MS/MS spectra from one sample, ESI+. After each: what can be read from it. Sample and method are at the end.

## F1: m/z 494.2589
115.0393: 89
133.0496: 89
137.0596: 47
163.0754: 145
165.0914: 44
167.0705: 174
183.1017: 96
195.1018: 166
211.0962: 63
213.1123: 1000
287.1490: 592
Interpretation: C22H40NO11+; most likely C22H36O11 as [M+NH4]+. No structure assigned. Confidence 0.74. Observed at 3.8 min.
Fragment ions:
115.0393 = C5H7O3+
133.0496 = C5H9O4+
137.0596 = C8H9O2+
163.0754 = C10H11O2+
165.0914 = C10H13O2+
167.0705 = C9H11O3+
183.1017 = C10H15O3+
195.1018 = C11H15O3+
211.0962 = C11H15O4+
213.1123 = C11H17O4+
287.1490 = C14H23O6+

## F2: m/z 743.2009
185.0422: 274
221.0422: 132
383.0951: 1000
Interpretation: Tentative composition C30H40NaO20+. Confidence 0.90. Observed at 3.3 min.
Fragment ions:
185.0422 = C6H10NaO5+
221.0422 = C9H10NaO5+
383.0951 = C15H20NaO10+

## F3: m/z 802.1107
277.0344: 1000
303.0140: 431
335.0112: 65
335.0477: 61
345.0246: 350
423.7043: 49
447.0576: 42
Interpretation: C34H28NO22+; most likely C34H24O22 as [M+NH4]+. No structure assigned. Likely class: Tannins. Confidence 0.97. Observed at 2.0 min.
Fragment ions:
277.0344 = C13H9O7+
335.0112 = C7H11O15+
335.0477 = C8H15O14+
345.0246 = C16H9O9+
447.0576 = C20H15O12+
Chance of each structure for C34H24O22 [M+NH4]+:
Pedunculagin, O=C1OCC2OC(O)C3OC(=O)c4cc(O)c(O)c(O)c4-c4c(cc(O)c(O)c4O)C(=O)OC3C2OC(=O)c2cc(O)c(O)c(O)c2-c2c1cc(O)c(O)c2O, p=0.34
Casuariin, O=C1OCC(O)C(C2OC(=O)c3cc(O)c(O)c(O)c3-c3c(O)c(O)c(O)c4c3C(=O)OC2C4O)OC(=O)c2cc(O)c(O)c(O)c2-c2c1cc(O)c(O)c2O, p=0.08
none of these, p=0.58

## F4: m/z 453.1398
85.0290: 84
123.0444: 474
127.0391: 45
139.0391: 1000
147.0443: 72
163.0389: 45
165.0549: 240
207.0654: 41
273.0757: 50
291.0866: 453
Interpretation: [M+H]+ of C21H24O11; a weak lead is Catechin 7-O-glucopyranoside, OCC1OC(Oc2cc(O)c3c(c2)OC(c2ccc(O)c(O)c2)C(O)C3)C(O)C(O)C1O or something close to it. Likely class: Flavonoids. Confidence 0.53. Observed at 1.9 min.
Fragment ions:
85.0290 = C4H5O2+
123.0444 = C7H7O2+
127.0391 = C6H7O3+
139.0391 = C7H7O3+
147.0443 = C9H7O2+
163.0389 = C9H7O3+
165.0549 = C9H9O3+
207.0654 = C11H11O4+
273.0757 = C15H13O5+
291.0866 = C15H15O6+
Chance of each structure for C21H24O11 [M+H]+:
Catechin 7-O-glucopyranoside, OCC1OC(Oc2cc(O)c3c(c2)OC(c2ccc(O)c(O)c2)C(O)C3)C(O)C(O)C1O, p=0.31
Catechin-5-O-glucoside, OCC1OC(Oc2cc(O)cc3c2CC(O)C(c2ccc(O)c(O)c2)O3)C(O)C(O)C1O, p=0.17
Catechin 4'-O-glucopyranoside, OCC1OC(Oc2ccc(C3Oc4cc(O)cc(O)c4CC3O)cc2O)C(O)C(O)C1O, p=0.07
Catechin 3'-glucoside, OCC1OC(Oc2cc(C3Oc4cc(O)cc(O)c4CC3O)ccc2O)C(O)C(O)C1O, p=0.05
none of these, p=0.40

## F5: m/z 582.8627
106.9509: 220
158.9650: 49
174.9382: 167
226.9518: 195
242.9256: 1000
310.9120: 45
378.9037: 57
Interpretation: Likely inorganic or metal-containing ion. Confidence 0.80. Observed at 1.8 min.

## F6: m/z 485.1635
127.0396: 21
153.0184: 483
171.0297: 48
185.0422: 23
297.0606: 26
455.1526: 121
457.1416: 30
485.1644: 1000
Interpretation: C22H29O12+; most likely C22H28O12 as [M+H]+. No structure assigned. A better scan would help confirm this. Confidence 0.73. Observed at 3.5 min.
Fragment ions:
127.0396 = C6H7O3+
153.0184 = C7H5O4+
171.0297 = C7H7O5+
297.0606 = C13H13O8+
485.1644 = C22H29O12+ (precursor)

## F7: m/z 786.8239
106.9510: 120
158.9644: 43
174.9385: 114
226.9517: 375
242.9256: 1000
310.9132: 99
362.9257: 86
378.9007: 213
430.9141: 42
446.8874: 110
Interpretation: Reads as salt cluster ion (C11H7O18F6Na9K+). Confidence 0.91. Observed at 1.8 min.

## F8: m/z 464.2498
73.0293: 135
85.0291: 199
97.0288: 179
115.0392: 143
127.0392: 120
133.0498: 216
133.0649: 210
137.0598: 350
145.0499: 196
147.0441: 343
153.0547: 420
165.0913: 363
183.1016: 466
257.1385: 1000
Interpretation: C21H38NO10+; most likely C21H34O10 as [M+NH4]+. No structure assigned. A better scan would help confirm this. Confidence 0.74. Observed at 3.6 min.
Fragment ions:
73.0293 = C3H5O2+
85.0291 = C4H5O2+
97.0288 = C5H5O2+
115.0392 = C5H7O3+
127.0392 = C6H7O3+
133.0498 = C5H9O4+
133.0649 = C9H9O+
137.0598 = C8H9O2+
145.0499 = C6H9O4+
147.0441 = C9H7O2+
153.0547 = C8H9O3+
165.0913 = C10H13O2+
183.1016 = C10H15O3+
257.1385 = C13H21O5+

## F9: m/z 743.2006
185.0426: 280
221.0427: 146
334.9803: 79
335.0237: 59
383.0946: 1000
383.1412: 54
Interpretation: Tentative composition C30H40NaO20+. Confidence 0.90. Observed at 2.1 min.
Fragment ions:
185.0426 = C6H10NaO5+
221.0427 = C9H10NaO5+
383.0946 = C15H20NaO10+

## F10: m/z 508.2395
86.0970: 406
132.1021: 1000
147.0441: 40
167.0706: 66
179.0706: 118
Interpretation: Tentative formulas, best first: C22H38NO12+ 0.69. If C22H38NO12+: main product ions: 179.0706 C10H11O3+, 167.0706 C9H11O3+, 147.0441 C9H7O2+. Observed at 2.3 min.

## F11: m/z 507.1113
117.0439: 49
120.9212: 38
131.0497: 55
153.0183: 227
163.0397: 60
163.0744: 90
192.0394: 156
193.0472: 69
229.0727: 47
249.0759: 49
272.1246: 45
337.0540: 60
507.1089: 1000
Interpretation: Tentative composition C21H24NaO13+. Confidence 0.84. Observed at 3.6 min.
Fragment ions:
131.0497 = C9H7O+
153.0183 = C7H5O4+
163.0397 = C9H7O3+
192.0394 = C8H9NaO4+•
193.0472 = C8H10NaO4+
249.0759 = C13H13O5+
337.0540 = C13H14NaO9+
507.1089 = C21H24NaO13+ (precursor)
Chance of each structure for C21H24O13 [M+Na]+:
COc1cc(OC2OC(COC(=O)c3cc(O)c(O)c(O)c3)C(O)C(O)C2O)cc(O)c1OC, p=0.13
COc1cc(O)cc(OC)c1OC1OC(COC(=O)c2cc(O)c(O)c(O)c2)C(O)C(O)C1O, p=0.09
COc1cc(OC2OC(COC(=O)c3cc(O)c(O)c(O)c3)C(O)C(O)C2O)cc(OC)c1O, p=0.07
none of these, p=0.71

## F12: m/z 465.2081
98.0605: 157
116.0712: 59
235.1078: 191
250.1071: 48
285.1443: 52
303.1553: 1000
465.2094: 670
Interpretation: [M+H]+ of C19H32N2O11; a weak lead is COC1=C(NC(CCC(N)=O)COC2OC(CO)C(O)C(O)C2O)CC(O)(CO)CC1=O or something close to it. Confidence 0.51. Observed at 1.9 min.
Fragment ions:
98.0605 = C5H8NO+
116.0712 = C5H10NO2+
235.1078 = C12H15N2O3+
250.1071 = C13H16NO4+
285.1443 = C13H21N2O5+
303.1553 = C13H23N2O6+
465.2094 = C19H33N2O11+ (precursor)
Chance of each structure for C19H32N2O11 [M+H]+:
COC1=C(NC(CCC(N)=O)COC2OC(CO)C(O)C(O)C2O)CC(O)(CO)CC1=O, p=0.38
COC1=C(NC(CCC(N)=O)COC2C(CO)OC(O)C(O)C2O)CC(O)(CO)CC1=O, p=0.18
COC1=C(NC(CO)CCC(N)=O)CC(CO)(OC2C(CO)OC(O)C(O)C2O)CC1=O, p=0.03
none of these, p=0.41

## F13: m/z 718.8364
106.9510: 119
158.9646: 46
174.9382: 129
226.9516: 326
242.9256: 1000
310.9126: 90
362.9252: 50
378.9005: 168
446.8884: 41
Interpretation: Reads as salt cluster ion (C10H10O20Na10K+). Confidence 0.83. Observed at 1.8 min.

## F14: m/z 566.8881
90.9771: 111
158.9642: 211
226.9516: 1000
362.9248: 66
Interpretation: Likely inorganic or metal-containing ion. Confidence 0.80. Observed at 1.8 min.

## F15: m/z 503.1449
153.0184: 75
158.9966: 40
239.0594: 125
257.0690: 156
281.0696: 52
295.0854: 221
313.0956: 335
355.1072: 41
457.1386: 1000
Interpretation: Precursor loses CH2O2 to 457.1386. Tentative formulas, best first: C19H27N4O10S+ 0.22. Observed at 3.6 min.

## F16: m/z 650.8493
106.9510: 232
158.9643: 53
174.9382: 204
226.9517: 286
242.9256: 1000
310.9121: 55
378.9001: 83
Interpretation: Likely inorganic or metal-containing ion. Confidence 0.80. Observed at 1.8 min.

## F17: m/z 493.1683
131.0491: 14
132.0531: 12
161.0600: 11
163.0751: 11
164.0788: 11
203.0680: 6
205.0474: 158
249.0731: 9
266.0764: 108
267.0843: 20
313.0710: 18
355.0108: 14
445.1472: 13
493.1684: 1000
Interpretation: C22H30NaO11+; most likely C22H30O11 as [M+Na]+. No structure assigned. A better scan would help confirm this. Confidence 0.90. Observed at 3.5 min.
Fragment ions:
131.0491 = C9H7O+
161.0600 = C10H9O2+
163.0751 = C10H11O2+
203.0680 = C10H12NaO3+
205.0474 = C9H10NaO4+
249.0731 = C11H14NaO5+
266.0764 = C11H15NaO6+•
267.0843 = C11H16NaO6+
445.1472 = C21H26NaO9+
493.1684 = C22H30NaO11+ (precursor)
Chance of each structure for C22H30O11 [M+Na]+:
COc1cc(C(O)C(CO)Oc2c(OC)cc(C(O)C(O)CO)cc2OC)cc(OC)c1O (in silico), p=0.16
none of these, p=0.84

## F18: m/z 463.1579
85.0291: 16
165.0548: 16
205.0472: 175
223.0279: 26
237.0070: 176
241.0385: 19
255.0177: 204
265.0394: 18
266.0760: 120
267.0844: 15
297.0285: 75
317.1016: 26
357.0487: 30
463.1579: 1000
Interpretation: The ion is C21H28NaO10+. A better scan would help confirm this. Observed at 3.5 min.

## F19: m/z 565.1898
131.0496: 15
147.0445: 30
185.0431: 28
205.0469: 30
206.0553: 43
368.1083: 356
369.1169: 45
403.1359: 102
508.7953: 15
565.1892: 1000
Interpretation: C25H34NaO13+; most likely C25H34O13 as [M+Na]+. No structure assigned. Confidence 0.98. Observed at 3.6 min.
Fragment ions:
131.0496 = C9H7O+
147.0445 = C9H7O2+
185.0431 = C6H10NaO5+
205.0469 = C9H10NaO4+
206.0553 = C9H11NaO4+•
368.1083 = C15H21NaO9+•
403.1359 = C19H24NaO8+
565.1892 = C25H34NaO13+ (precursor)
Chance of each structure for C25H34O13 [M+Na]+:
COc1cc(C(O)C(CO)Oc2c(O)cc(CCCO)cc2OC2OC(CO)C(O)C(O)C2O)ccc1O, p=0.13
none of these, p=0.87

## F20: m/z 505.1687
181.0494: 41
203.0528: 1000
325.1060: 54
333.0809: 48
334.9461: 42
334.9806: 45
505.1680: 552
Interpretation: [M+Na]+ of C23H30O11; a weak lead is Hovetrichoside A, COc1cc(C(CO)C(OC2OC(CO)C(O)C(O)C2O)c2ccc(O)c(OC)c2)ccc1O or something close to it. Likely class: Stilbenes. Confidence 0.59. Observed at 3.3 min.
Fragment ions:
181.0494 = C9H9O4+
203.0528 = C6H12NaO6+
325.1060 = C17H18NaO5+
505.1680 = C23H30NaO11+ (precursor)
Chance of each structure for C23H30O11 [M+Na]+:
Hovetrichoside A, COc1cc(C(CO)C(OC2OC(CO)C(O)C(O)C2O)c2ccc(O)c(OC)c2)ccc1O, p=0.59
none of these, p=0.41

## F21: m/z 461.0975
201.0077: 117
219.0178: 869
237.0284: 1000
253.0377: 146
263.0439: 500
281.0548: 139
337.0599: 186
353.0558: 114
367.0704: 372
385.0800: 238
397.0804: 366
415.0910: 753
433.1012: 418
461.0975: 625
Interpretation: Likely metal adduct ion. Confidence 0.84. Observed at 2.3 min.

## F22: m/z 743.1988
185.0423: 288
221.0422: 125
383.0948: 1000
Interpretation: Tentative composition C30H40NaO20+. Confidence 0.90. Observed at 3.3 min.
Fragment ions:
185.0423 = C6H10NaO5+
221.0422 = C9H10NaO5+
383.0948 = C15H20NaO10+

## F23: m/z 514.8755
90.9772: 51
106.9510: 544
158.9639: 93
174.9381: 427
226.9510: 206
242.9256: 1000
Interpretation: Likely inorganic or metal-containing ion. Confidence 0.80. Observed at 1.8 min.

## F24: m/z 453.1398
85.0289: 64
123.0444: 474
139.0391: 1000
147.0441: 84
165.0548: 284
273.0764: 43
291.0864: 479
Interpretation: [M+H]+ of C21H24O11; a weak lead is Catechin 7-O-glucopyranoside, OCC1OC(Oc2cc(O)c3c(c2)OC(c2ccc(O)c(O)c2)C(O)C3)C(O)C(O)C1O or something close to it. Likely class: Flavonoids. Confidence 0.53. Observed at 2.9 min.
Fragment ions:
85.0289 = C4H5O2+
123.0444 = C7H7O2+
139.0391 = C7H7O3+
147.0441 = C9H7O2+
165.0548 = C9H9O3+
273.0764 = C15H13O5+
291.0864 = C15H15O6+
Chance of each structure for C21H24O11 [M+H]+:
Catechin 7-O-glucopyranoside, OCC1OC(Oc2cc(O)c3c(c2)OC(c2ccc(O)c(O)c2)C(O)C3)C(O)C(O)C1O, p=0.41
Catechin-5-O-glucoside, OCC1OC(Oc2cc(O)cc3c2CC(O)C(c2ccc(O)c(O)c2)O3)C(O)C(O)C1O, p=0.17
Catechin 4'-O-glucopyranoside, OCC1OC(Oc2ccc(C3Oc4cc(O)cc(O)c4CC3O)cc2O)C(O)C(O)C1O, p=0.07
Catechin 3'-glucoside, OCC1OC(Oc2cc(C3Oc4cc(O)cc(O)c4CC3O)ccc2O)C(O)C(O)C1O, p=0.05
none of these, p=0.30

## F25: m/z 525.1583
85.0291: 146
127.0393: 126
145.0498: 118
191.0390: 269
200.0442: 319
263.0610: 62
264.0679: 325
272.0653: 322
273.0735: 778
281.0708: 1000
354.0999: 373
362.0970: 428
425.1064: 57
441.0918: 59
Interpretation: Fragments with one fitting formula: 127.0393 C6H7O3+, 85.0291 C4H5O2+. Observed at 1.8 min.

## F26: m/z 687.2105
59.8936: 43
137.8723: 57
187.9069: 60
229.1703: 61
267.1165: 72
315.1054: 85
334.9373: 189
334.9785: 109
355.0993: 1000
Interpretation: Tentative formulas, best first: C25H39N2O20+ 0.11. Observed at 2.7 min.

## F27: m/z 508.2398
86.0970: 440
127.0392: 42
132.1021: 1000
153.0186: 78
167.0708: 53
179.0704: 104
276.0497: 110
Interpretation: The ion is C22H38NO12+. A better scan would help confirm this. Confidence 0.93. Observed at 1.9 min.
Fragment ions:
127.0392 = C6H7O3+
153.0186 = C7H5O4+
167.0708 = C9H11O3+
179.0704 = C10H11O3+
276.0497 = C13H10NO6+

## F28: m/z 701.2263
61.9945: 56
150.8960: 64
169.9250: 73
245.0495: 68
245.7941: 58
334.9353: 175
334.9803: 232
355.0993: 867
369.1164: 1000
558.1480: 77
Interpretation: Tentative formulas, best first: C26H41N2O20+ 0.09. Observed at 2.7 min.

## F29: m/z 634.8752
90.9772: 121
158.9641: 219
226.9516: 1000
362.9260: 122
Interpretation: Likely inorganic or metal-containing ion. Confidence 0.80. Observed at 1.8 min.

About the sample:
Organism: Quercus rubra
Mass spectrometer: Orbitrap Fusion
Material: stem
Setting: botanical garden, adult live plants
Study: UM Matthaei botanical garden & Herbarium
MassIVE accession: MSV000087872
